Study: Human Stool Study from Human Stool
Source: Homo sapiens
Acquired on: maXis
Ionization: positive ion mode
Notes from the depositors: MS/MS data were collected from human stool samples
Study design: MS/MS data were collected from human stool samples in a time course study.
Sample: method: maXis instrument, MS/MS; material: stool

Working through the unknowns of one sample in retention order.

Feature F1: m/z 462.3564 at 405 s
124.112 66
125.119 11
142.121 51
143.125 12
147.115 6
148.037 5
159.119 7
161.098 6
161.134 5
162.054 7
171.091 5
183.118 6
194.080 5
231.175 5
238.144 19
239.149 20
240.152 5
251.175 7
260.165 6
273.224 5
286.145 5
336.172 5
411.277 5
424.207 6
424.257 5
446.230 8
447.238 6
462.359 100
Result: Candidate ion formulas, none certain: C28H48NO4+, score 0.70. If right, neutral C28H47NO4, [M+H]+. Assuming C28H48NO4+: fragments: 260.165 C16H22NO2+, 238.144 C13H20NO3+, 231.175 C16H23O+, 194.080 C10H12NO3+, 183.118 C14H15+, 162.054 C9H8NO2+, 148.037 C8H6NO2+, 147.115 C11H15+, 142.121 C8H16NO+, 124.112 C8H14N+. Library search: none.

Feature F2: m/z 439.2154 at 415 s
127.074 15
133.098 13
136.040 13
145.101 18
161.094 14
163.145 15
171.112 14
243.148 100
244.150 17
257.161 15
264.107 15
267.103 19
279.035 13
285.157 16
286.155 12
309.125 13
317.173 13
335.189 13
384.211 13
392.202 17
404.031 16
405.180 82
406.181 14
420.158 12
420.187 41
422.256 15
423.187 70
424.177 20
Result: Low-mass fragments fit 145.101 C11H13+. No confident formula. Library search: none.

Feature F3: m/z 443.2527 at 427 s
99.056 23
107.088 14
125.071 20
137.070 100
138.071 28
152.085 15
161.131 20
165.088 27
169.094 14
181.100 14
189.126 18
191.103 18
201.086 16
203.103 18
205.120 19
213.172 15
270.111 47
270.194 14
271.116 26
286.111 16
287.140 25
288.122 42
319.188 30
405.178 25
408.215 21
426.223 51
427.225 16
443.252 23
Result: Precursor loses H2O + NH3 to 408.215. Low-mass fragments fit 99.056 C4H7N2O+. No confident formula. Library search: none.

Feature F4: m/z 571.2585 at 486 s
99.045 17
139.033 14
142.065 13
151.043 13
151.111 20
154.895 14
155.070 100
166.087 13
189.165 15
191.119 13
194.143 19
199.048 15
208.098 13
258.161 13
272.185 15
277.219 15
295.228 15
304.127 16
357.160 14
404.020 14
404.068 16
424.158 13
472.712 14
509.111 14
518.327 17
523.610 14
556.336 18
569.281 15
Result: Low-mass fragments fit 142.065 C10H8N+, 99.045 C5H7O2+. No confident formula. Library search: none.

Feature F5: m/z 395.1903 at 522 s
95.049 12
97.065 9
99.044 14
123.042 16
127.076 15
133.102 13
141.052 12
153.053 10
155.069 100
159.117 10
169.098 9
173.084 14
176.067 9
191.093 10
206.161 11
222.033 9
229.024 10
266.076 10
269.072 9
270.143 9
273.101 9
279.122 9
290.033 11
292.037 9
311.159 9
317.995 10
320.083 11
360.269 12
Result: Low-mass fragments fit 159.117 C12H15+, 133.102 C10H13+. No confident formula. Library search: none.

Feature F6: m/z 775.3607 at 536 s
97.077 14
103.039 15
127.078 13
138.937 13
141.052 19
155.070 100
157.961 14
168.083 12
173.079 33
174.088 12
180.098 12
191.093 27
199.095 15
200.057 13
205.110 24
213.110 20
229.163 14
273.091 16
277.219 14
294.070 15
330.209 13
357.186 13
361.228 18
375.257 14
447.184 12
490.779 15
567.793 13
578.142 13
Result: Low-mass fragments fit 103.039 C4H7O3+, 97.077 C5H9N2+. No confident formula. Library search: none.

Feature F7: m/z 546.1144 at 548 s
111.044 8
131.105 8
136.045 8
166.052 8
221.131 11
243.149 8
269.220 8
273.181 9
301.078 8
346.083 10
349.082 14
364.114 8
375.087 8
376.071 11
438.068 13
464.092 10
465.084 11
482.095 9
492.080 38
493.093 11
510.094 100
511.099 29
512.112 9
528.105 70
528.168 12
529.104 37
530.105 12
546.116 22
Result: Best ion formula, uncertain: C27H20N3O10+. Confidence 0.59.
Candidates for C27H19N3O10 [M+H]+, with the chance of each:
  0.19 O=C(O)c1cc(N=C2C=C(Nc3ccc(O)c(C(=O)O)c3)C(=Nc3ccc(O)c(C(=O)O)c3)C=C2O)ccc1O
  0.81 something else
Fragment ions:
  111.044 C6H7O2+
  375.087 C22H15O6+
  464.092 C24H18NO9+
  482.095 C26H16N3O7+
  492.080 C27H14N3O7+
  510.094 C27H16N3O8+
  528.105 C27H18N3O9+
  546.116 C27H20N3O10+ precursor

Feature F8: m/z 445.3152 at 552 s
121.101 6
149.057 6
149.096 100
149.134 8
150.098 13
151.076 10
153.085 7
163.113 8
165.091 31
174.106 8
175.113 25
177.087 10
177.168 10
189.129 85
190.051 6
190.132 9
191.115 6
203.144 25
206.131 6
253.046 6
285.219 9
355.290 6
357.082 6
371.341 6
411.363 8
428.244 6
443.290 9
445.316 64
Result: Low-mass fragments fit 121.101 C9H13+. No confident formula. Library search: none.
